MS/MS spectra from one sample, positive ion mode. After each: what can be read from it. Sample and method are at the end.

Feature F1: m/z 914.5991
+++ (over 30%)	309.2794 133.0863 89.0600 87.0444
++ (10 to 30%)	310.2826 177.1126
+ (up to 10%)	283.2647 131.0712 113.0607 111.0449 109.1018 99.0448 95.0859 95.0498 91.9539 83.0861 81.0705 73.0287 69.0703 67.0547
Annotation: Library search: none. Formula: undetermined. Low-mass fragments fit 95.0859 C7H11+, 89.0600 C4H9O2+, 87.0444 C4H7O2+, 81.0705 C6H9+, 73.0287 C3H5O2+, 69.0703 C5H9+. Commonly read as 89.0600 (polyethylene glycol unit), though other structures fit. The spectrum may be mixed. It comes off at 5.7 min. CE 27.5.

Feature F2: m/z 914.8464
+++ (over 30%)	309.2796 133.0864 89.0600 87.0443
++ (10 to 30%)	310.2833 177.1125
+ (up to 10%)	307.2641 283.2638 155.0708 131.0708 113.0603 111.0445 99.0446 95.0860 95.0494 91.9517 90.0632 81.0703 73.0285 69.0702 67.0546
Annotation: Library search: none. Formula: undetermined. Low-mass fragments fit 95.0860 C7H11+, 89.0600 C4H9O2+, 87.0443 C4H7O2+, 81.0703 C6H9+, 73.0285 C3H5O2+. Commonly read as 89.0600 (polyethylene glycol unit), though other structures fit. The spectrum may be mixed. It comes off at 5.7 min. CE 27.5.

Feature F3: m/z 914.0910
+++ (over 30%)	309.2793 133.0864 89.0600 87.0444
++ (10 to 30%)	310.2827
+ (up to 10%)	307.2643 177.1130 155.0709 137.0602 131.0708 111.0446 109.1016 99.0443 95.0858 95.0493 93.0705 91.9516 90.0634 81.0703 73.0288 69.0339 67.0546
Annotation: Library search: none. Formula: undetermined. Low-mass fragments fit 95.0858 C7H11+, 89.0600 C4H9O2+, 87.0444 C4H7O2+, 81.0703 C6H9+, 73.0288 C3H5O2+, 67.0546 C5H7+. Commonly read as 89.0600 (polyethylene glycol unit), though other structures fit. The spectrum may be mixed. It comes off at 5.7 min. CE 27.5.

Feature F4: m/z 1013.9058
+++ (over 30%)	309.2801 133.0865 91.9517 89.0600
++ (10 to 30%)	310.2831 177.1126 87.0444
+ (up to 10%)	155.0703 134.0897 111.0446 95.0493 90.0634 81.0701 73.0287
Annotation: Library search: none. Formula: undetermined. Low-mass fragments fit 89.0600 C4H9O2+, 87.0444 C4H7O2+, 81.0701 C6H9+, 73.0287 C3H5O2+. Commonly read as 89.0600 (polyethylene glycol unit), though other structures fit. The spectrum may be mixed. It comes off at 5.7 min. CE 27.5.

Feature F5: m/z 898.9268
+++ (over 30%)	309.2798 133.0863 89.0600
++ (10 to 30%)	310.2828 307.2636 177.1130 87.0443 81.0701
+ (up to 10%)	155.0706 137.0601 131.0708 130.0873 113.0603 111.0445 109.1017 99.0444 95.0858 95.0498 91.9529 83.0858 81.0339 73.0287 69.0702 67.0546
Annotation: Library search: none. Formula: undetermined. Low-mass fragments fit 109.1017 C8H13+, 95.0858 C7H11+, 89.0600 C4H9O2+, 87.0443 C4H7O2+, 83.0858 C6H11+, 81.0701 C6H9+, 73.0287 C3H5O2+, 69.0702 C5H9+, 67.0546 C5H7+. Commonly read as 89.0600 (polyethylene glycol unit), though other structures fit. The spectrum may be mixed. It comes off at 5.7 min. CE 27.5.

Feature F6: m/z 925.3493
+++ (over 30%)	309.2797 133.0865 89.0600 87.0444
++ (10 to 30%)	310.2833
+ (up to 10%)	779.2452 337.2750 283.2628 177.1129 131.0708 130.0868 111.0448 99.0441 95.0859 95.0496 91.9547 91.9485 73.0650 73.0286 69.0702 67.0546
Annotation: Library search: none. Formula: undetermined. Low-mass fragments fit 95.0859 C7H11+, 89.0600 C4H9O2+, 87.0444 C4H7O2+, 73.0286 C3H5O2+, 69.0702 C5H9+. Commonly read as 89.0600 (polyethylene glycol unit), though other structures fit. The spectrum may be mixed. It comes off at 5.7 min. CE 27.5.

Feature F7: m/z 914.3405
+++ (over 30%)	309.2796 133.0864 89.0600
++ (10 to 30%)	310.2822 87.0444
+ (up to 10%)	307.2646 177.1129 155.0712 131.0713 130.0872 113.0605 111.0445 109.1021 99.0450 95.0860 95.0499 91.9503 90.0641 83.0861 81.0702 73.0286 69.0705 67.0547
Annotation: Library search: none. Formula: undetermined. Low-mass fragments fit 95.0860 C7H11+, 89.0600 C4H9O2+, 87.0444 C4H7O2+, 83.0861 C6H11+, 81.0702 C6H9+, 73.0286 C3H5O2+, 67.0547 C5H7+. Commonly read as 89.0600 (polyethylene glycol unit), though other structures fit. The spectrum may be mixed. It comes off at 5.7 min. CE 27.5.

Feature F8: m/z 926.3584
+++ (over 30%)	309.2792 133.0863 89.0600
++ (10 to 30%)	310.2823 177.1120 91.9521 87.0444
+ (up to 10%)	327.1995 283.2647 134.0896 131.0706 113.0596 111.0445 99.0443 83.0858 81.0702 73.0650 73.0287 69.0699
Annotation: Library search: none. Formula: undetermined. Low-mass fragments fit 89.0600 C4H9O2+, 87.0444 C4H7O2+, 83.0858 C6H11+, 81.0702 C6H9+, 73.0287 C3H5O2+. Commonly read as 89.0600 (polyethylene glycol unit), though other structures fit. The spectrum may be mixed. It comes off at 5.7 min. CE 27.5.

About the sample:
Organism or sample type: Mus musculus
Instrument: Thermo Q Exactive Orbitrap
Treatment: vehicle
Material: blood plasma
Medium: control diet
Sample: chromatography: Reversed phase; Thermo Acclaim C30 (150 x 2.1mm,3um); sample source: Plasma; diet: ctrl
Dataset: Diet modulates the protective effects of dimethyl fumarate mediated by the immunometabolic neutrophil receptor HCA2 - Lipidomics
